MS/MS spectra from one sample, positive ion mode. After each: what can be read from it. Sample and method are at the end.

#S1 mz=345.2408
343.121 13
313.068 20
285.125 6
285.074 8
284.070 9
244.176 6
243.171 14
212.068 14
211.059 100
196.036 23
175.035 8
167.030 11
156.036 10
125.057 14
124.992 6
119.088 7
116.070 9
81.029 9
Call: Composition C20H34NaO3+; not identified further. This scan alone may not settle the call. Some main peaks are unassigned, so the spectrum may be mixed. tR 326 s.

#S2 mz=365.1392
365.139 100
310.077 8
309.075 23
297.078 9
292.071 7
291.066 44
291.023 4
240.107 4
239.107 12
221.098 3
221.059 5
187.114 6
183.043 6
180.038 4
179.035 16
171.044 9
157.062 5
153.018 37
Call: Neutral losses: C4H8 to 309.075. [M+H]+ of C22H20O5, probably Abyssinoflavanone vi, CC(C)=CCc1cc(C2CC(=O)c3c(O)cc(O)cc3O2)cc2ccoc12. Likely class: Flavonoids. Estimated probability 0.71. tR 343 s.
Possible structures for C22H20O5 [M+H]+ (probability): 0.71 Abyssinoflavanone vi, CC(C)=CCc1cc(C2CC(=O)c3c(O)cc(O)cc3O2)cc2ccoc12; 0.29 not listed

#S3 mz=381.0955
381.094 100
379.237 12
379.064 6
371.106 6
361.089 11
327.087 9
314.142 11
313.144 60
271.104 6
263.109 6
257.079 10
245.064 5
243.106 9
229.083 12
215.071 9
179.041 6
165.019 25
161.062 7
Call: Best ion formula, uncertain: C19H18NaO7+. tR 337 s.

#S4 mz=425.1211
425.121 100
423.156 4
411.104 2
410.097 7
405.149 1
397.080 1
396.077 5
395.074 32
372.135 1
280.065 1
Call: C21H22NaO8+; most likely C21H22O8 as [M+Na]+. No structure assigned. This scan alone may not settle the call. Estimated probability 0.78. tR 313 s.

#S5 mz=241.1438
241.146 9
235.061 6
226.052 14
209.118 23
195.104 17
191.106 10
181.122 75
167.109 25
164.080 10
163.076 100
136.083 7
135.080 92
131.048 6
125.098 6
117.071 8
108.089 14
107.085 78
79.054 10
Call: Neutral losses: CH4O to 209.118, C2H4O2 to 181.122. Best ion formula, uncertain: C13H21O4+. This scan alone may not settle the call. Estimated probability 0.76. tR 334 s.

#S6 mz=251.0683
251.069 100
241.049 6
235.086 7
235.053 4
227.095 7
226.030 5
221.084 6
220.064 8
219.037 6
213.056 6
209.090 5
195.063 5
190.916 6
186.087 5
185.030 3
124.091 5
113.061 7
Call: Composition C14H12NaO3+; not identified further. This ion alone may not settle the call. tR 323 s.

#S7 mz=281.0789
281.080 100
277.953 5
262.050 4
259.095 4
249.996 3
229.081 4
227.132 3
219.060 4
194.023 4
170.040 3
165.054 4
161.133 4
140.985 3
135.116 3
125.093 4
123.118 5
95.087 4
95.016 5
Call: Best ion formula, uncertain: C15H14NaO4+. Possibly formed in the source. tR 324 s.

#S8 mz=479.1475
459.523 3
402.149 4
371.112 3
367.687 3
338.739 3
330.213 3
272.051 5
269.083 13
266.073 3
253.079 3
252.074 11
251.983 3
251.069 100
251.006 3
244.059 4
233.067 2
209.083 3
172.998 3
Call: Composition C28H24NaO6+; not identified further. This scan alone may not settle the call. tR 332 s.

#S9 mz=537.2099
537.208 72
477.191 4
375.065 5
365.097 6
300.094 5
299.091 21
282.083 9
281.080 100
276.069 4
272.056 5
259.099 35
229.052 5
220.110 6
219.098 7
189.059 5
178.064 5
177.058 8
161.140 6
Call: Best ion formula, uncertain: C28H34NaO9+. This scan alone may not settle the call. Estimated probability 0.81. tR 319 s.

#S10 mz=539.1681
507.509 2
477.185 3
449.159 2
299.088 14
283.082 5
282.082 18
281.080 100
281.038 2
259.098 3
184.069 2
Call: Composition C30H28NaO8+; not identified further. tR 343 s.

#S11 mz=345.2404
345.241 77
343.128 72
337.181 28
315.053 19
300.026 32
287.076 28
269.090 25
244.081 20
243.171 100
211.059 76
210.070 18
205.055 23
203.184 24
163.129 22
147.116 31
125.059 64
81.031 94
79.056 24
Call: Best ion formula, uncertain: C20H34NaO3+. tR 327 s.

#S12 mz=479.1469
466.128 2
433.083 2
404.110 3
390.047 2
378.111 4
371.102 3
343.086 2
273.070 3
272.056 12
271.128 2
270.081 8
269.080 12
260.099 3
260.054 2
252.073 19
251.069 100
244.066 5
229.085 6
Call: Best ion formula, uncertain: C28H24NaO6+. This scan alone may not settle the call. Estimated probability 0.90. tR 327 s.

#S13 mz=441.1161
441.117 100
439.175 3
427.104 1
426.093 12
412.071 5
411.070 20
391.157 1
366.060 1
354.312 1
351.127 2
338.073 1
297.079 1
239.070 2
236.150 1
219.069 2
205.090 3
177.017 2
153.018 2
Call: C21H22NaO9+; most likely C21H22O9 as [M+Na]+. No structure assigned. Likely class: Flavonoids. Estimated probability 0.74. tR 338 s.
Possible structures for C21H22O9 [M+Na]+ (probability): 0.07 Natsudaidain, COc1ccc(-c2oc3c(OC)c(OC)c(OC)c(OC)c3c(=O)c2O)cc1OC; 0.03 8-Hydroxy-3,5,7,3',4',5'-hexamethoxyflavone, COc1cc(-c2oc3c(O)c(OC)cc(OC)c3c(=O)c2OC)cc(OC)c1OC; 0.90 not listed

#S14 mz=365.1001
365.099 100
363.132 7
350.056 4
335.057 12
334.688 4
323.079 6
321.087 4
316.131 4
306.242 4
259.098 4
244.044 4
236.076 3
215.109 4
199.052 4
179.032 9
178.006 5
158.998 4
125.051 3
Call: Best ion formula, uncertain: C19H18NaO6+. tR 320 s.

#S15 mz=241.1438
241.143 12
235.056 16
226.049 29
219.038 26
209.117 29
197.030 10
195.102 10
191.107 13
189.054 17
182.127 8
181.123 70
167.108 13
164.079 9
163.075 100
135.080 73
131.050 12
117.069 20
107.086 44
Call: Neutral losses: CH4O to 209.117, C2H6O to 195.102, C2H4O2 to 181.123. Best ion formula, uncertain: C13H21O4+. This scan alone may not settle the call. Estimated probability 0.76. tR 335 s.

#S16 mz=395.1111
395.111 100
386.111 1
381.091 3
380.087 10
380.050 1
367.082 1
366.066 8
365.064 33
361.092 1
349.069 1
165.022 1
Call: Likely Tangeritin, COc1ccc(-c2cc(=O)c3c(OC)c(OC)c(OC)c(OC)c3o2)cc1 or a close isomer (C20H20O7, [M+Na]+). Likely class: Flavonoids. Estimated probability 0.76. tR 338 s.
Possible structures for C20H20O7 [M+Na]+ (probability): 0.39 Tangeritin, COc1ccc(-c2cc(=O)c3c(OC)c(OC)c(OC)c(OC)c3o2)cc1; 0.05 5,6,7,8-tetramethoxy-2-(2-methoxyphenyl)chromen-4-one, COc1ccccc1-c1cc(=O)c2c(OC)c(OC)c(OC)c(OC)c2o1; 0.04 Sinensetin, COc1ccc(-c2cc(=O)c3c(OC)c(OC)c(OC)cc3o2)cc1OC; 0.52 not listed

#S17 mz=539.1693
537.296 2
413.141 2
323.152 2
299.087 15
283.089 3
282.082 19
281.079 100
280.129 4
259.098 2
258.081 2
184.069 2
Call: Composition C30H28NaO8+; not identified further. This scan alone may not settle the call. Estimated probability 0.93. tR 331 s.

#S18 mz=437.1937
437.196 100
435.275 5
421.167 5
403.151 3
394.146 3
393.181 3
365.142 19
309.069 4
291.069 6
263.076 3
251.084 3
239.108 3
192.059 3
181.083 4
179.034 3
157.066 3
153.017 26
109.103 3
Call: Best ion formula, uncertain: C24H30NaO6+. tR 344 s.

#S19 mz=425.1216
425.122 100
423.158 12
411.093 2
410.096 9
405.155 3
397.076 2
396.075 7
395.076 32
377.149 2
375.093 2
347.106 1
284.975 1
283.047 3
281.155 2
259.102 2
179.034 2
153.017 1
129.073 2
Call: C21H22NaO8+; most likely C21H22O8 as [M+Na]+. No structure assigned. tR 316 s.

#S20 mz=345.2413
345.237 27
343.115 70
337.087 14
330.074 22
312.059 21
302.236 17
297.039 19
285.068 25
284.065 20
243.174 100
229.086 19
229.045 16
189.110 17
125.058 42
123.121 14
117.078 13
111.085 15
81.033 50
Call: Best ion formula, uncertain: C20H34NaO3+. This scan alone may not settle the call. Some main peaks are unassigned, so the spectrum may be mixed. tR 332 s.

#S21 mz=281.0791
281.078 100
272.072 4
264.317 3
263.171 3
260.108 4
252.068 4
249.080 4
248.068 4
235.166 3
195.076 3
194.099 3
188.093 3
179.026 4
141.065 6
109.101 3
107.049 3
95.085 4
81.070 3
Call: Best ion formula, uncertain: C15H14NaO4+. Possibly formed in the source. tR 322 s.

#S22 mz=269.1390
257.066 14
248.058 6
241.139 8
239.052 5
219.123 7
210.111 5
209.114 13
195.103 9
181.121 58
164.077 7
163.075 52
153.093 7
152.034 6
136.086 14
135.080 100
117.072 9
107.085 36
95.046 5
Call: Neutral losses: C6H10O5 to 107.085. Best ion formula, uncertain: C14H21O5+. This scan alone may not settle the call. Estimated probability 0.89. tR 332 s.

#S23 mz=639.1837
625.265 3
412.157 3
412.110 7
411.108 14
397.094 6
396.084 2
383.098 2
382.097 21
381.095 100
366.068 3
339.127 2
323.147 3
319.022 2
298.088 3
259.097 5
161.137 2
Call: Best ion formula, uncertain: C33H31N6O4S2+. Estimated probability 0.58. tR 336 s.

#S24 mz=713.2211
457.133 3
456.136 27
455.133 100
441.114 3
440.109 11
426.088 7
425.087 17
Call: Ranked ion formulas (unconfirmed): C34H37N2O15+, score 0.09. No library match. tR 327 s.

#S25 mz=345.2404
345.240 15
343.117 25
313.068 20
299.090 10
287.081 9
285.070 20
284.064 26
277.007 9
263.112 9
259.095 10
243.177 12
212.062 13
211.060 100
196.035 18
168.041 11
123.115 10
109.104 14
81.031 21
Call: Best ion formula, uncertain: C20H34NaO3+. This scan alone may not settle the call. Some main peaks are unassigned, so the spectrum may be mixed. tR 325 s.

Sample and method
Organism: Citrus sinensis
Acquired on: maXis 4G
Preparation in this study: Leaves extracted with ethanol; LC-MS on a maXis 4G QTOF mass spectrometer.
Method: maXis 4G LC-MS
Material: leaf
Extract: ethanol
Title: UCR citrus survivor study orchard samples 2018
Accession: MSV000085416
